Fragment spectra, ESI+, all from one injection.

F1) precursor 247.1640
83.0608 = 103 (C4H7N2+ loss of C7H16O4)
107.9676 = 78
124.0888 = 999
125.0941 = 137
135.9680 = 67
147.0139 = 145
148.0817 = 56
165.1288 = 98
173.0152 = 61
206.1472 = 67
218.0949 = 64
228.2349 = 64
-> Best ion formula, uncertain: C11H23N2O4+. This scan alone may not settle the call. Estimated probability 0.70. tR 7.9 min.

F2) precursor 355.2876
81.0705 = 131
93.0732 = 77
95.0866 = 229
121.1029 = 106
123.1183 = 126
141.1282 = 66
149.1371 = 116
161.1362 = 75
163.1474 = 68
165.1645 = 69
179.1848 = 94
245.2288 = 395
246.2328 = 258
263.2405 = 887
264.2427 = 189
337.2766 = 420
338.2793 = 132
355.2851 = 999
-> Ion formula C21H39O4+; adduct and structure open. This scan alone may not settle the call. tR 6.7 min.

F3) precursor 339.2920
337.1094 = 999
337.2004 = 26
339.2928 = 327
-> Best ion formula, uncertain: C21H39O3+. This scan alone may not settle the call. Some main peaks are unassigned, so the spectrum may be mixed. tR 7.4 min.

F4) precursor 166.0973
82.0697 = 59
83.0621 = 56
84.9606 = 31
85.0418 = 40
120.0841 = 101
121.0790 = 35
124.0879 = 999 (C6H10N3+ loss of C2H2O)
125.0775 = 47
148.0894 = 143
162.0083 = 28
166.0982 = 874 (C8H12N3O+ precursor)
-> Best ion formula, uncertain: C8H12N3O+. This scan alone may not settle the call. Estimated probability 0.67. tR 7.6 min.

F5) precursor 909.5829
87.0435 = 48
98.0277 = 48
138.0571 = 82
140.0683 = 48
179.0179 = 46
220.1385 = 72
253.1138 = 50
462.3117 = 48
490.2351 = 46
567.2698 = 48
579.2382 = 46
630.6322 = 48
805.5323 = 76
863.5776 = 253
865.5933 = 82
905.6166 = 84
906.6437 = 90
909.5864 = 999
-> Neutral losses: CO2 to 865.5933, CH2O2 to 863.5776. By mass alone: 87.0435 C4H7O2+. tR 7.0 min.

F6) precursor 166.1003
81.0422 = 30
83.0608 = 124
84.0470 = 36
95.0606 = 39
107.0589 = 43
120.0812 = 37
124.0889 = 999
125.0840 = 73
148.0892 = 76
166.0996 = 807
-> Neutral losses: C2H2O to 124.0889. tR 7.8 min.

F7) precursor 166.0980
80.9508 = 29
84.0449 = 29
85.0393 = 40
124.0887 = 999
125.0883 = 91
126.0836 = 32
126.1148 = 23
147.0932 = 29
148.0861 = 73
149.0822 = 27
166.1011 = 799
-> Ranked ion formulas (unconfirmed): C8H12N3O+, score 0.84. If right, neutral C8H11N3O, [M+H]+. Assuming C8H12N3O+: peaks explained: 148.0861 C8H10N3+, 85.0393 C3H5N2O+. tR 7.9 min.

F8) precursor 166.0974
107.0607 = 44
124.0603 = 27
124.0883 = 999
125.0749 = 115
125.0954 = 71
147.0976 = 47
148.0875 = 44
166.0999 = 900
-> Ranked ion formulas (unconfirmed): C8H12N3O+, score 0.80. If right, neutral C8H11N3O, [M+H]+. Assuming C8H12N3O+: main product ions: 148.0875 C8H10N3+, 107.0607 C6H7N2+. tR 8.1 min.

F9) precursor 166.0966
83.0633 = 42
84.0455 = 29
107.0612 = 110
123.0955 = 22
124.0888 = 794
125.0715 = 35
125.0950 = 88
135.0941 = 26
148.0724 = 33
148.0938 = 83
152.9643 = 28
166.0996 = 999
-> Ranked ion formulas (unconfirmed): C8H12N3O+, score 0.37. tR 8.3 min.

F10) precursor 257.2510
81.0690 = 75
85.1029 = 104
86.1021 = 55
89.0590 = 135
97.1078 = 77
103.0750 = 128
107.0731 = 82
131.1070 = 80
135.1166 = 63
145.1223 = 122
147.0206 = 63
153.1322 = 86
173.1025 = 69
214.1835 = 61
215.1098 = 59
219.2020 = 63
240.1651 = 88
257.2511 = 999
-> No confident match or formula. tR 7.5 min.

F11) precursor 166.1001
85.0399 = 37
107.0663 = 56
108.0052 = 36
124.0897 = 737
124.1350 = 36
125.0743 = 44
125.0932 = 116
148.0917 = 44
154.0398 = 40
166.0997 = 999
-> Neutral losses: C2H2O to 124.0897. tR 7.6 min.

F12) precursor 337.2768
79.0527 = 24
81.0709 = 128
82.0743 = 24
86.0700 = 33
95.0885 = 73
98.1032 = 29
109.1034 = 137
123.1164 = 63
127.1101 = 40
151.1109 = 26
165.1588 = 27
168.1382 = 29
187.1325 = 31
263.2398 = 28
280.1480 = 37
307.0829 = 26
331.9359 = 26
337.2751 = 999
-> Ion formula C21H37O3+; adduct and structure open. This scan alone may not settle the call. tR 6.7 min.

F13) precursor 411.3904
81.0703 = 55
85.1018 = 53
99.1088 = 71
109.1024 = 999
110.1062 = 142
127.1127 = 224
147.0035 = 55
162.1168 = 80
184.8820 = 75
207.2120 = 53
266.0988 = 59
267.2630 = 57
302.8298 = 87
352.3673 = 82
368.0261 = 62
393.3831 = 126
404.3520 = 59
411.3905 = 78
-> By mass alone: 127.1127 C8H15O+, 109.1024 C8H13+, 85.1018 C6H13+, 81.0703 C6H9+. tR 8.2 min.

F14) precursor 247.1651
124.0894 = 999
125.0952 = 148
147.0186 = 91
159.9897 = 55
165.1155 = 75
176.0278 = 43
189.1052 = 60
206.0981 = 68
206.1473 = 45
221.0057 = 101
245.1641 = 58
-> Ion formula C12H19N6+; adduct and structure open. This scan alone may not settle the call. Some main peaks are unassigned, so the spectrum may be mixed. tR 8.1 min.

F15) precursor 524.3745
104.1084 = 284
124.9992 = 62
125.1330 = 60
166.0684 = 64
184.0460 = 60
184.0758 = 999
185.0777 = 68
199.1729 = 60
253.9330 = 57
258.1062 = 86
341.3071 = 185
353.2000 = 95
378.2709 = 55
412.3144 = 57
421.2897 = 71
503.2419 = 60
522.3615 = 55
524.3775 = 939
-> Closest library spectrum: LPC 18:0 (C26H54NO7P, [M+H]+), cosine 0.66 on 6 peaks; too weak to name it. By mass alone: 125.1330 C9H17+. tR 7.0 min.

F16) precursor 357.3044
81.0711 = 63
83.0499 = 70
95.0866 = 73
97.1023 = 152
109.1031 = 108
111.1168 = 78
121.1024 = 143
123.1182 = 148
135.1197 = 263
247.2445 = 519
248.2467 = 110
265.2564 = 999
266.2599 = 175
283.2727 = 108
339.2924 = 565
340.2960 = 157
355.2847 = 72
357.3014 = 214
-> Neutral losses: H2O to 339.2924. By mass alone: 121.1024 C9H13+, 111.1168 C8H15+, 97.1023 C7H13+, 95.0866 C7H11+, 83.0499 C5H7O+, 81.0711 C6H9+. tR 7.1 min.

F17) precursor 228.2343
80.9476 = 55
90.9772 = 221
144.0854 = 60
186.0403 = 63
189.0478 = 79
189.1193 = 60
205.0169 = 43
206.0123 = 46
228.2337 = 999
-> Best ion formula, uncertain: C14H30NO+. This scan alone may not settle the call. tR 7.1 min.

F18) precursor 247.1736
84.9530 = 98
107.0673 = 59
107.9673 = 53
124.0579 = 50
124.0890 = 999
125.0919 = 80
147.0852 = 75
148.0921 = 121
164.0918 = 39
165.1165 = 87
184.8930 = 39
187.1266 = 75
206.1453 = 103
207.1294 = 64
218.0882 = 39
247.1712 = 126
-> Possibly a dimer of the ion at 124.0890. Ranked ion formulas (unconfirmed): C13H27O2S+, score 0.13. tR 8.2 min.

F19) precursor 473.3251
101.0762 = 83
173.0417 = 113
173.1093 = 80
191.0203 = 76
199.1038 = 129
242.8497 = 126
249.0719 = 398
250.0764 = 153
305.1376 = 567 (C17H21O5+ loss of C12H24)
306.1364 = 113
325.9940 = 100
337.0950 = 80
349.9431 = 76
361.1994 = 999 (C21H29O5+ loss of C8H16)
362.2098 = 189
417.2610 = 631 (C25H37O5+ loss of C4H8)
471.3328 = 468
473.3237 = 976 (C29H45O5+ precursor)
-> Tentatively CC(C=O)=CC=COC(=O)CC(C)C1CCC2C3C(O)CC4CC(O)CCC4(C)C3CCC12C or a related isomer (C29H44O5, [M+H]+). Estimated probability 0.56. tR 8.2 min.
Structure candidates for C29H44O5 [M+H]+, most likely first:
  22% CC(C=O)=CC=COC(=O)CC(C)C1CCC2C3C(O)CC4CC(O)CCC4(C)C3CCC12C
  78% other

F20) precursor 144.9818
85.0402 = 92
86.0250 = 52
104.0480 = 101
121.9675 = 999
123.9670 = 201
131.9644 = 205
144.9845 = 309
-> Reads as inorganic or metal-containing ion. Estimated probability 0.80. tR 8.3 min.

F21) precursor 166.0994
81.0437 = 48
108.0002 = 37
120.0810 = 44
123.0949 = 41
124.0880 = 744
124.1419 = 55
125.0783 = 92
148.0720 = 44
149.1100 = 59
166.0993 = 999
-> Neutral losses: C2H2O to 124.0880. By mass alone: 120.0810 C8H10N+. tR 7.3 min.

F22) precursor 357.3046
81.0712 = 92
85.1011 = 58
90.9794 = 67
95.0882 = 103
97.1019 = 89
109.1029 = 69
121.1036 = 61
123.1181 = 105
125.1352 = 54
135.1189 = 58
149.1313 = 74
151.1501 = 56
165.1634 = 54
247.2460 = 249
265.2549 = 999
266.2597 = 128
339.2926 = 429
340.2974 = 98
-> Neutral losses: H2O to 339.2926. By mass alone: 123.1181 C9H15+, 97.1019 C7H13+, 85.1011 C6H13+, 81.0712 C6H9+. tR 7.1 min.

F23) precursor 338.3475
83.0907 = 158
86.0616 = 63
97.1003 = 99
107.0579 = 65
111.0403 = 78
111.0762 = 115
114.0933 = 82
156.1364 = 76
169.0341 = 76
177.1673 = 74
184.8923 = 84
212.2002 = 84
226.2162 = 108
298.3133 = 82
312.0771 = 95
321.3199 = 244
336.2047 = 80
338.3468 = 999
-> Neutral losses: NH3 to 321.3199. By mass alone: 97.1003 C7H13+. tR 8.3 min.

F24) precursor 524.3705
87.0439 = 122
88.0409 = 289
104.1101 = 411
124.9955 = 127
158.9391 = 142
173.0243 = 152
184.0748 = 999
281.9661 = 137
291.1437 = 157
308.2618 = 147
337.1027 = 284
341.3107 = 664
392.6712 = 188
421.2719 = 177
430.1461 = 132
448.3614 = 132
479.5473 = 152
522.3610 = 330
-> Ion formula C26H55NO7P+; adduct and structure open. tR 7.0 min.

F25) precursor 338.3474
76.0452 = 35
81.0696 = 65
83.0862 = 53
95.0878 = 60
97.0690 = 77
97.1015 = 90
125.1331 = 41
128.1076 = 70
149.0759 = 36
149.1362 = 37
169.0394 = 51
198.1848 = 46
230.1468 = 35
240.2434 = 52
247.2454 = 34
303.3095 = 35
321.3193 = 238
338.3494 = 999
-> Neutral losses: NH3 to 321.3193, H2O + NH3 to 303.3095. By mass alone: 125.1331 C9H17+, 97.1015 C7H13+, 83.0862 C6H11+, 81.0696 C6H9+. tR 8.3 min.

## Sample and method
Source: Homo sapiens
Instrument: impact
Preparation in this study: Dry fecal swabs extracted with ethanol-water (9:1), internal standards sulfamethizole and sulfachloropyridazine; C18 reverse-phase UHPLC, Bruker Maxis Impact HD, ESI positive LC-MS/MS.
Sample metadata: material: feces; method: C18 reverse phase, ESI positive, Maxis Impact HD; time: day 2; clinical group: healthy; extract: ethanol-water (9:1)
Dataset: Malawi Legume Study
MassIVE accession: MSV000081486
